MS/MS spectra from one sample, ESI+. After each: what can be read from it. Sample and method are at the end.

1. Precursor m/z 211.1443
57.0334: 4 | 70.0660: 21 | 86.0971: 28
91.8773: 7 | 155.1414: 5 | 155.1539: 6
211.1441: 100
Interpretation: [M+H]+ of C11H18N2O2; a weak lead is Cyclo(proline-leucine), CC(C)CC1NC(=O)C2CCCN2C1=O or something close to it. Likely class: Carboxylic acids and derivatives. Confidence 0.53. Retention time: 2.7 min.
Possible structures for C11H18N2O2 [M+H]+ (probability): 49% Cyclo(proline-leucine), CC(C)CC1NC(=O)C2CCCN2C1=O; 9% CCCCC1NC(=O)C2CCCN2C1=O; 42% none of these
Peaks: 211.1441: C11H19N2O2+ (precursor); 155.1539: C9H19N2+ (loss of C2O2); 86.0971: C5H12N+ (loss of C6H7NO2); 70.0660: C4H8N+ (loss of C7H11NO2); 57.0334: C3H5O+ (loss of C8H14N2O)

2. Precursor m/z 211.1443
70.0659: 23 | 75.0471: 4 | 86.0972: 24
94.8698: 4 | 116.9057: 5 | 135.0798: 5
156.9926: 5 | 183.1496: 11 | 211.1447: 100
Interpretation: [M+H]+ of C11H18N2O2; a weak lead is Cyclo(proline-leucine), CC(C)CC1NC(=O)C2CCCN2C1=O or something close to it. Confidence 0.56. Retention time: 2.8 min.
Possible structures for C11H18N2O2 [M+H]+ (probability): 56% Cyclo(proline-leucine), CC(C)CC1NC(=O)C2CCCN2C1=O; 44% none of these
Peaks: 211.1447: C11H19N2O2+ (precursor); 183.1496: C10H19N2O+ (loss of CO); 135.0798: C9H11O+ (loss of C2H8N2O); 86.0972: C5H12N+ (loss of C6H7NO2); 70.0659: C4H8N+ (loss of C7H11NO2)

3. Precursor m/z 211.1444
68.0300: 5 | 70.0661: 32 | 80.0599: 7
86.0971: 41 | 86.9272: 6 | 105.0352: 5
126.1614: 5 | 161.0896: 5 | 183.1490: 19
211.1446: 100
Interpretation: [M+H]+ of C11H18N2O2; a weak lead is Cyclo(proline-leucine), CC(C)CC1NC(=O)C2CCCN2C1=O or something close to it. Likely class: Carboxylic acids and derivatives. Confidence 0.56. Retention time: 3.1 min.
Possible structures for C11H18N2O2 [M+H]+ (probability): 56% Cyclo(proline-leucine), CC(C)CC1NC(=O)C2CCCN2C1=O; 44% none of these
Peaks: 211.1446: C11H19N2O2+ (precursor); 183.1490: C10H19N2O+ (loss of CO); 86.0971: C5H12N+ (loss of C6H7NO2); 70.0661: C4H8N+ (loss of C7H11NO2)

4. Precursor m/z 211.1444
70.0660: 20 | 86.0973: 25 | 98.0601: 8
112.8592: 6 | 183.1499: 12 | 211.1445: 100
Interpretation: Likely formula C11H18N2O2 ([M+H]+, ion C11H19N2O2+). Confidence 0.88. Retention time: 3.2 min.
Possible structures (probability): 41% Cyclo(proline-leucine), CC(C)CC1NC(=O)C2CCCN2C1=O as [M+H]+; 4% Pro-ile, CCC(C)C(NC(=O)C1CCCN1)C(=O)O as [M+H-H2O]+; 55% none of these
Peaks: 211.1445: C11H19N2O2+ (precursor); 183.1499: C10H19N2O+ (loss of CO); 98.0601: C5H8NO+ (loss of C6H11NO); 86.0973: C5H12N+ (loss of C6H7NO2); 70.0660: C4H8N+ (loss of C7H11NO2)

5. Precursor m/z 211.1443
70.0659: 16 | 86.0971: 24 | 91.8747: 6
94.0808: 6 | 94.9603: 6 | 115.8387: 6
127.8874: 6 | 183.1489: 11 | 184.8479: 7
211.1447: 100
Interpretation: [M+H]+ of C11H18N2O2; a weak lead is Cyclo(proline-leucine), CC(C)CC1NC(=O)C2CCCN2C1=O or something close to it. Confidence 0.53. Retention time: 3.4 min.
Possible structures for C11H18N2O2 [M+H]+ (probability): 49% Cyclo(proline-leucine), CC(C)CC1NC(=O)C2CCCN2C1=O; 51% none of these
Peaks: 211.1447: C11H19N2O2+ (precursor); 183.1489: C10H19N2O+ (loss of CO); 86.0971: C5H12N+ (loss of C6H7NO2); 70.0659: C4H8N+ (loss of C7H11NO2)

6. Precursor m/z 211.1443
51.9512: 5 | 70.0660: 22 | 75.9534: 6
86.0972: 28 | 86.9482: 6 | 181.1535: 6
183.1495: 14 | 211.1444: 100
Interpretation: [M+H]+ of C11H18N2O2; a weak lead is Cyclo(proline-leucine), CC(C)CC1NC(=O)C2CCCN2C1=O or something close to it. Likely class: Carboxylic acids and derivatives. Confidence 0.56. Retention time: 3.4 min.
Possible structures for C11H18N2O2 [M+H]+ (probability): 56% Cyclo(proline-leucine), CC(C)CC1NC(=O)C2CCCN2C1=O; 44% none of these
Peaks: 211.1444: C11H19N2O2+ (precursor); 183.1495: C10H19N2O+ (loss of CO); 86.0972: C5H12N+ (loss of C6H7NO2); 70.0660: C4H8N+ (loss of C7H11NO2)

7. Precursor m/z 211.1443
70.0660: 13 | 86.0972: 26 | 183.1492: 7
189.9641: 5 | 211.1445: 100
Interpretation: [M+H]+ of C11H18N2O2; a weak lead is Cyclo(proline-leucine), CC(C)CC1NC(=O)C2CCCN2C1=O or something close to it. Confidence 0.52. Retention time: 3.5 min.
Possible structures for C11H18N2O2 [M+H]+ (probability): 48% Cyclo(proline-leucine), CC(C)CC1NC(=O)C2CCCN2C1=O; 52% none of these
Peaks: 211.1445: C11H19N2O2+ (precursor); 183.1492: C10H19N2O+ (loss of CO); 86.0972: C5H12N+ (loss of C6H7NO2); 70.0660: C4H8N+ (loss of C7H11NO2)

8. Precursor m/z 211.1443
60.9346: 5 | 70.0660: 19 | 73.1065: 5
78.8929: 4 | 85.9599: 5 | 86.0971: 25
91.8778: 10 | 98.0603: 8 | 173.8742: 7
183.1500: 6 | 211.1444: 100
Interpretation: Likely formula C11H18N2O2 ([M+H]+, ion C11H19N2O2+). Confidence 0.75. Retention time: 3.5 min.
Possible structures for C11H18N2O2 [M+H]+ (probability): 30% Cyclo(proline-leucine), CC(C)CC1NC(=O)C2CCCN2C1=O; 70% none of these
Peaks: 211.1444: C11H19N2O2+ (precursor); 183.1500: C10H19N2O+ (loss of CO); 98.0603: C5H8NO+ (loss of C6H11NO); 86.0971: C5H12N+ (loss of C6H7NO2); 70.0660: C4H8N+ (loss of C7H11NO2)

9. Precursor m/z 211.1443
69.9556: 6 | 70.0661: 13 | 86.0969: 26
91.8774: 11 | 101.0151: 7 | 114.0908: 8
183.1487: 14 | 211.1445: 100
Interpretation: [M+H]+ of C11H18N2O2; a weak lead is Cyclo(proline-leucine), CC(C)CC1NC(=O)C2CCCN2C1=O or something close to it. Confidence 0.56. Retention time: 3.7 min.
Possible structures for C11H18N2O2 [M+H]+ (probability): 56% Cyclo(proline-leucine), CC(C)CC1NC(=O)C2CCCN2C1=O; 44% none of these
Peaks: 211.1445: C11H19N2O2+ (precursor); 183.1487: C10H19N2O+ (loss of CO); 114.0908: C6H12NO+ (loss of C5H7NO); 86.0969: C5H12N+ (loss of C6H7NO2); 70.0661: C4H8N+ (loss of C7H11NO2)

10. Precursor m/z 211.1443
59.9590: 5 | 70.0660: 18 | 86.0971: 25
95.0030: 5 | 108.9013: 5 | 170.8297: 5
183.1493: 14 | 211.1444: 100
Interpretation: [M+H]+ of C11H18N2O2; a weak lead is Cyclo(proline-leucine), CC(C)CC1NC(=O)C2CCCN2C1=O or something close to it. Confidence 0.56. Retention time: 3.8 min.
Possible structures for C11H18N2O2 [M+H]+ (probability): 56% Cyclo(proline-leucine), CC(C)CC1NC(=O)C2CCCN2C1=O; 44% none of these
Peaks: 211.1444: C11H19N2O2+ (precursor); 183.1493: C10H19N2O+ (loss of CO); 86.0971: C5H12N+ (loss of C6H7NO2); 70.0660: C4H8N+ (loss of C7H11NO2)

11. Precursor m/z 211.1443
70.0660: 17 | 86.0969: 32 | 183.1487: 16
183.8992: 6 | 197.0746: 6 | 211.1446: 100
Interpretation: [M+H]+ of C11H18N2O2; a weak lead is Cyclo(proline-leucine), CC(C)CC1NC(=O)C2CCCN2C1=O or something close to it. Confidence 0.52. Retention time: 3.9 min.
Possible structures for C11H18N2O2 [M+H]+ (probability): 48% Cyclo(proline-leucine), CC(C)CC1NC(=O)C2CCCN2C1=O; 52% none of these
Peaks: 211.1446: C11H19N2O2+ (precursor); 183.1487: C10H19N2O+ (loss of CO); 86.0969: C5H12N+ (loss of C6H7NO2); 70.0660: C4H8N+ (loss of C7H11NO2)

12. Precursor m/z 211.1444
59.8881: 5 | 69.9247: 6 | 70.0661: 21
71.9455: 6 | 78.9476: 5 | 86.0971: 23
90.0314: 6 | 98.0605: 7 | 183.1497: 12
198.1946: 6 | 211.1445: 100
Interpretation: Likely formula C11H18N2O2 ([M+H]+, ion C11H19N2O2+). Confidence 0.87. Retention time: 4.0 min.
Possible structures for C11H18N2O2 [M+H]+ (probability): 47% Cyclo(proline-leucine), CC(C)CC1NC(=O)C2CCCN2C1=O; 53% none of these
Peaks: 211.1445: C11H19N2O2+ (precursor); 183.1497: C10H19N2O+ (loss of CO); 98.0605: C5H8NO+ (loss of C6H11NO); 86.0971: C5H12N+ (loss of C6H7NO2); 70.0661: C4H8N+ (loss of C7H11NO2)

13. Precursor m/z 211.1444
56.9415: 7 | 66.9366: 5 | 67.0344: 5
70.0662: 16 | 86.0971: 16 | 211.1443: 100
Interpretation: [M+H]+ of C11H18N2O2; a weak lead is Cyclo(proline-leucine), CC(C)CC1NC(=O)C2CCCN2C1=O or something close to it. Confidence 0.61. Retention time: 4.0 min.
Possible structures for C11H18N2O2 [M+H]+ (probability): 48% Cyclo(proline-leucine), CC(C)CC1NC(=O)C2CCCN2C1=O; 5% CCCCC1NC(=O)C2CCCN2C1=O; 47% none of these
Peaks: 211.1443: C11H19N2O2+ (precursor); 86.0971: C5H12N+ (loss of C6H7NO2); 70.0662: C4H8N+ (loss of C7H11NO2)

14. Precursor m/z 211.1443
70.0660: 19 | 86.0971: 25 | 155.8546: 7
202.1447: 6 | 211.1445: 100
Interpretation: [M+H]+ of C11H18N2O2; a weak lead is Cyclo(proline-leucine), CC(C)CC1NC(=O)C2CCCN2C1=O or something close to it. Likely class: Carboxylic acids and derivatives. Confidence 0.61. Retention time: 4.2 min.
Possible structures for C11H18N2O2 [M+H]+ (probability): 48% Cyclo(proline-leucine), CC(C)CC1NC(=O)C2CCCN2C1=O; 7% CCCCC1NC(=O)C2CCCN2C1=O; 45% none of these
Peaks: 211.1445: C11H19N2O2+ (precursor); 86.0971: C5H12N+ (loss of C6H7NO2); 70.0660: C4H8N+ (loss of C7H11NO2)

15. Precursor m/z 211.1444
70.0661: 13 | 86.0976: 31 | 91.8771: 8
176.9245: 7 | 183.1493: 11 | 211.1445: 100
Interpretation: [M+H]+ of C11H18N2O2; probably Cyclo(proline-leucine), CC(C)CC1NC(=O)C2CCCN2C1=O or a near isomer. Confidence 0.84. Retention time: 4.8 min.
Possible structures for C11H18N2O2 [M+H]+ (probability): 48% Cyclo(proline-leucine), CC(C)CC1NC(=O)C2CCCN2C1=O; 52% none of these
Peaks: 211.1445: C11H19N2O2+ (precursor); 183.1493: C10H19N2O+ (loss of CO); 86.0976: C5H12N+ (loss of C6H7NO2); 70.0661: C4H8N+ (loss of C7H11NO2)

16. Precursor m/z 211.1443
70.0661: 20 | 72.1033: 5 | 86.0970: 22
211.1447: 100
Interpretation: [M+H]+ of C11H18N2O2; a weak lead is Cyclo(proline-leucine), CC(C)CC1NC(=O)C2CCCN2C1=O or something close to it. Confidence 0.52. Retention time: 4.9 min.
Possible structures for C11H18N2O2 [M+H]+ (probability): 41% Cyclo(proline-leucine), CC(C)CC1NC(=O)C2CCCN2C1=O; 59% none of these
Peaks: 211.1447: C11H19N2O2+ (precursor); 86.0970: C5H12N+ (loss of C6H7NO2); 70.0661: C4H8N+ (loss of C7H11NO2)

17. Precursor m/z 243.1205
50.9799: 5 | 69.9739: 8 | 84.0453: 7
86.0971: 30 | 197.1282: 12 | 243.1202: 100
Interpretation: No confident match or formula. Retention time: 11.3 min.

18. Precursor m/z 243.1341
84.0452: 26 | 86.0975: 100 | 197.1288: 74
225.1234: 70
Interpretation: Likely formula C11H18N2O4 ([M+H]+, ion C11H19N2O4+). Confidence 0.83. Retention time: 11.4 min.
Possible structures for C11H18N2O4 [M+H]+ (probability): 7% 3-(5-butan-2-yl-3,6-dioxopiperazin-2-yl)propanoic acid, CCC(C)C1NC(=O)C(CCC(=O)O)NC1=O; 6% PyroglutamylIsoleucine, CCC(C)C(NC(=O)C1CCC(=O)N1)C(=O)O; 5% Pyroglutamylleucine, CC(C)CC(NC(=O)C1CCC(=O)N1)C(=O)O; 82% none of these
Peaks: 225.1234: C11H17N2O3+ (loss of H2O); 197.1288: C10H17N2O2+ (loss of CH2O2); 86.0975: C5H12N+ (loss of C6H7NO4); 84.0452: C4H6NO+ (loss of C7H13NO3)

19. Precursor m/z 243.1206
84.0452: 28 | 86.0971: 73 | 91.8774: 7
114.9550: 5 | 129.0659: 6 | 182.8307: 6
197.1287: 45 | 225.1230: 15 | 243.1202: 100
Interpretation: Unknown. Retention time: 11.5 min.

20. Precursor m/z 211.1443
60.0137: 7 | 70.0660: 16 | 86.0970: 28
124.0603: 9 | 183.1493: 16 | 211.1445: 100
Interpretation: [M+H]+ of C11H18N2O2; a weak lead is Cyclo(proline-leucine), CC(C)CC1NC(=O)C2CCCN2C1=O or something close to it. Confidence 0.52. Retention time: 13.4 min.
Possible structures for C11H18N2O2 [M+H]+ (probability): 48% Cyclo(proline-leucine), CC(C)CC1NC(=O)C2CCCN2C1=O; 52% none of these
Peaks: 211.1445: C11H19N2O2+ (precursor); 183.1493: C10H19N2O+ (loss of CO); 86.0970: C5H12N+ (loss of C6H7NO2); 70.0660: C4H8N+ (loss of C7H11NO2)

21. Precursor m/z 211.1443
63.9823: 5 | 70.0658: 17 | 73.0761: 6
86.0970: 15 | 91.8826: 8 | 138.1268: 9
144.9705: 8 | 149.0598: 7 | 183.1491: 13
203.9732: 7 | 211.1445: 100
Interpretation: [M+H]+ of C11H18N2O2; a weak lead is Cyclo(proline-leucine), CC(C)CC1NC(=O)C2CCCN2C1=O or something close to it. Confidence 0.56. Retention time: 14.3 min.
Possible structures for C11H18N2O2 [M+H]+ (probability): 56% Cyclo(proline-leucine), CC(C)CC1NC(=O)C2CCCN2C1=O; 4% CCCCC1NC(=O)C2CCCN2C1=O; 40% none of these
Peaks: 211.1445: C11H19N2O2+ (precursor); 183.1491: C10H19N2O+ (loss of CO); 86.0970: C5H12N+ (loss of C6H7NO2); 73.0761: C3H9N2+ (loss of C8H10O2); 70.0658: C4H8N+ (loss of C7H11NO2)

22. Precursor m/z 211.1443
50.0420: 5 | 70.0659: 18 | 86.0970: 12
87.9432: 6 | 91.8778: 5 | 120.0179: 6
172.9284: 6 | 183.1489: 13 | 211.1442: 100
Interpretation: [M+H]+ of C11H18N2O2; a weak lead is Cyclo(proline-leucine), CC(C)CC1NC(=O)C2CCCN2C1=O or something close to it. Confidence 0.56. Retention time: 14.3 min.
Possible structures for C11H18N2O2 [M+H]+ (probability): 56% Cyclo(proline-leucine), CC(C)CC1NC(=O)C2CCCN2C1=O; 5% CCCCC1NC(=O)C2CCCN2C1=O; 39% none of these
Peaks: 211.1442: C11H19N2O2+ (precursor); 183.1489: C10H19N2O+ (loss of CO); 86.0970: C5H12N+ (loss of C6H7NO2); 70.0659: C4H8N+ (loss of C7H11NO2)

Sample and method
Sample origin: Streptomyces coelicolor
Mass spectrometer: Diones UltiMate 3000
Preparation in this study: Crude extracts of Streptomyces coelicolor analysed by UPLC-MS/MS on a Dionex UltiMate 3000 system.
Study: Streptomyces data August 2019
